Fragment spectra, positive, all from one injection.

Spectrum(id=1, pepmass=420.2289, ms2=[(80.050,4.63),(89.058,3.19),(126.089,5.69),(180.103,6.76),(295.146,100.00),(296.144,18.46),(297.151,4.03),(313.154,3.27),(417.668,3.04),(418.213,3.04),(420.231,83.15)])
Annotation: Ion formula probably C25H30N3O3+. Observed at 182 s.
Assigned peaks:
80.050 C5H6N+
180.103 C10H14NO2+
296.144 C22H18N+
420.231 precursor

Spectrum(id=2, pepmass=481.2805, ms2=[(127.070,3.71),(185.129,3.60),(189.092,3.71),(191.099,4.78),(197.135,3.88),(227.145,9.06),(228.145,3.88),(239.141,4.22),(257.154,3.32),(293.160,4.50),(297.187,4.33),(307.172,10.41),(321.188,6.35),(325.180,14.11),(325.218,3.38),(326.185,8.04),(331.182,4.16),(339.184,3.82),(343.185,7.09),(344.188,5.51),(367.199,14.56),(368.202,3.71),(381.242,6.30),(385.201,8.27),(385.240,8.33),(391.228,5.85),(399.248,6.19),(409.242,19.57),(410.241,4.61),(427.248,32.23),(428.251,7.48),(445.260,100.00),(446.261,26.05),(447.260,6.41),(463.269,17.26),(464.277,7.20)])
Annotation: Ion formula probably C26H41O8+. Observed at 183 s.
Assigned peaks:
239.141 C17H19O+
293.160 C13H25O7+
297.187 C13H29O7+
307.172 C14H27O7+
321.188 C15H29O7+
381.242 C25H33O3+
385.201 C23H29O5+ (loss of C3H12O3)
385.240 C24H33O4+ (loss of C2H8O4)
399.248 C25H35O4+ (loss of CH6O4)
427.248 C26H35O5+ (loss of 3 H2O)
445.260 C26H37O6+ (loss of 2 H2O)
463.269 C26H39O7+ (loss of H2O)

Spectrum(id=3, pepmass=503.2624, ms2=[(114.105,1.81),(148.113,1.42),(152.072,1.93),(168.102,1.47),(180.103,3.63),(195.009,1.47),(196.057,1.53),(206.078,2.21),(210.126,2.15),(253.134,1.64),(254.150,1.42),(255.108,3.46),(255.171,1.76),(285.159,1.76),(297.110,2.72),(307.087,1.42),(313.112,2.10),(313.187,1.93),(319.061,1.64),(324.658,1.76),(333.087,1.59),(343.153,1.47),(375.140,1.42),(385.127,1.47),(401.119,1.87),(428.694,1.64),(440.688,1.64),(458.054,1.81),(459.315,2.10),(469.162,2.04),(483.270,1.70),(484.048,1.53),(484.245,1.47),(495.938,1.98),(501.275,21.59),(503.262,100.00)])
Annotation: Ion formula probably C26H40NaO8+. This ion alone may not settle the call. Observed at 183 s.

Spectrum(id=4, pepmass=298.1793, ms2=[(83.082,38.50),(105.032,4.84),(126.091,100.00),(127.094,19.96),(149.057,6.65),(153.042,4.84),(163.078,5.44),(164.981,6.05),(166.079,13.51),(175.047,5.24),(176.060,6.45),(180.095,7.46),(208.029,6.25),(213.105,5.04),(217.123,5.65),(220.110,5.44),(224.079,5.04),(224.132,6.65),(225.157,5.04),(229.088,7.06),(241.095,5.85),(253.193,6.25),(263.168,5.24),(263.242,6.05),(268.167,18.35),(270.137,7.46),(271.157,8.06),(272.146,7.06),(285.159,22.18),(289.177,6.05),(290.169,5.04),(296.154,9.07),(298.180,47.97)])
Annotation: Ion formula probably C19H24NO2+. Observed at 185 s.
Assigned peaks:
105.032 C7H5O+
126.091 C7H12NO+
217.123 C14H17O2+ (loss of C5H7N)
220.110 C16H14N+ (loss of C3H10O2)
268.167 C18H22NO+ (loss of CH2O)
298.180 precursor

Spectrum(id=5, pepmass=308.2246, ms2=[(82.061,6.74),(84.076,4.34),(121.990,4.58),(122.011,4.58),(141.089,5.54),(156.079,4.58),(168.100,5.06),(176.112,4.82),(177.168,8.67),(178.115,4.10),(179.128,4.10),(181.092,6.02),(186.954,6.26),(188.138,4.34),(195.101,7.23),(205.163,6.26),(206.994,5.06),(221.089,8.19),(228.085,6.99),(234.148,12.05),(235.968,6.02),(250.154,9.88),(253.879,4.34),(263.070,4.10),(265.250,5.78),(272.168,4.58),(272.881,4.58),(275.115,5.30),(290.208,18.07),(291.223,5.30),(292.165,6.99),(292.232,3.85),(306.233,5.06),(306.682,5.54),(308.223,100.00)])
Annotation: Ion formula probably C18H30NO3+. This scan alone may not settle the call. Observed at 189 s.

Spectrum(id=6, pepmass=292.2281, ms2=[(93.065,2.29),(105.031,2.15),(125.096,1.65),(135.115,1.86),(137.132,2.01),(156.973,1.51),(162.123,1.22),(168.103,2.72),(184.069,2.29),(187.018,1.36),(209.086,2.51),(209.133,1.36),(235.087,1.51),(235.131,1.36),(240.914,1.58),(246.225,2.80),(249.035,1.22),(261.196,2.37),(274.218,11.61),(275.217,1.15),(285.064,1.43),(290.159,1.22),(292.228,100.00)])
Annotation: Ion formula probably C18H30NO2+. Observed at 191 s.

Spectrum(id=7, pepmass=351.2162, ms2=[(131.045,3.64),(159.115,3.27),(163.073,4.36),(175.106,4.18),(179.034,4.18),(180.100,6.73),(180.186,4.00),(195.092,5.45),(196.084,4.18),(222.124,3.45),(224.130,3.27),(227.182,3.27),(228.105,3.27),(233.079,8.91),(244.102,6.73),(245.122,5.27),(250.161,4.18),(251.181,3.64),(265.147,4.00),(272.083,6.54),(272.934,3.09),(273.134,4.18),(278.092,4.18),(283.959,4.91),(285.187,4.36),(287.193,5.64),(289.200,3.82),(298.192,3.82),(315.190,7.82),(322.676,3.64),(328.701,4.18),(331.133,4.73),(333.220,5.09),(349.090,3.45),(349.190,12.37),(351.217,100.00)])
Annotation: Ion formula probably C20H31O5+. Observed at 192 s.

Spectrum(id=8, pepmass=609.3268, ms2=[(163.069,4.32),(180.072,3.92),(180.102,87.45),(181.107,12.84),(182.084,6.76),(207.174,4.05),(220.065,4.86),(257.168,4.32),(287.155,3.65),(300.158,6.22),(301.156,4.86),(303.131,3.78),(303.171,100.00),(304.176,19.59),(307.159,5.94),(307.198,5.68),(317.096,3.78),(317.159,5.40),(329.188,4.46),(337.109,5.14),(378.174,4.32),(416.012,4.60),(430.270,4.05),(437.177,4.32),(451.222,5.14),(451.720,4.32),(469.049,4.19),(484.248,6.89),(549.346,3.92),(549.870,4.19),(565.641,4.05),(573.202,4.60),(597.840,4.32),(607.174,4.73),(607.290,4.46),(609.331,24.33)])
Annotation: Likely formula C33H44N4O7 ([M+H]+, ion C33H45N4O7+). Class: Tetrapyrroles and derivatives. This scan alone may not settle the call. Observed at 193 s.
Assigned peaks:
163.069 C5H11N2O4+
180.102 C10H14NO2+
207.174 C14H23O+
300.158 C18H22NO3+
307.159 C11H23N4O6+
337.109 C14H17N4O6+
437.177 C23H25N4O5+
484.248 C31H34NO4+
609.331 precursor
Possible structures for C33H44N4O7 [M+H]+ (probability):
0.22 CCC1=C(C)C(Cc2[nH]c(Cc3[nH]c(CC4NC(=O)C(C)=C4CCO)c(C)c3CCC(=O)O)c(CCC(=O)O)c2C)NC1=O
0.03 CC=C1C(=O)NC(Cc2[nH]c(Cc3[nH]c(=CC4NC(=O)C(C)C4CC)c(=CO)c3CCC(=O)O)c(CCC(=O)O)c2C)C1C
0.03 CCC1C(=O)NC(Cc2[nH]c(Cc3[nH]c(C=C4NC(=O)C(C)C4CC)c(C)c3CCC(=O)O)c(CCC(=O)O)c2C)C1=CO
0.72 not listed

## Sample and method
Sample origin: Homo sapiens
Mass spectrometer: maXis
Run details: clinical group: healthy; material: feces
Title: DrugMetabolism
